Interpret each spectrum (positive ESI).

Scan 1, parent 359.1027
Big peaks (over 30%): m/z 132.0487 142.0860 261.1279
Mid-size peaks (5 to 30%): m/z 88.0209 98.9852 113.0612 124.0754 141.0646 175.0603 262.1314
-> Likely formula C11H23N2O7PS ([M+H]+, ion C11H24N2O7PS+). Eluted at 1.2 min.

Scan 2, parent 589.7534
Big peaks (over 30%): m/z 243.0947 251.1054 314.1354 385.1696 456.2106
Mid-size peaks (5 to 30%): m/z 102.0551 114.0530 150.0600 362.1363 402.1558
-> By mass alone: 102.0551 C4H8NO2+. No confident formula. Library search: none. Eluted at 3.3 min.

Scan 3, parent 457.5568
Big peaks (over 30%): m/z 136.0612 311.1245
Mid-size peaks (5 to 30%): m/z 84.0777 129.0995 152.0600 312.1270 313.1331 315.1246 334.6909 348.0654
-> By mass alone: 136.0612 C5H6N5+. Possible markers: 136.0612 (protonated adenine). No confident formula. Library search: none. Eluted at 2.9 min.

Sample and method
Source: Mus musculus
Mass spectrometer: maXis
This injection: material: liver; treatment: antibiotics and bile acid gavage
Project: Antibiotic Mice Liver data
Keywords: Antibiotics, Gavage, Bile acids
Repository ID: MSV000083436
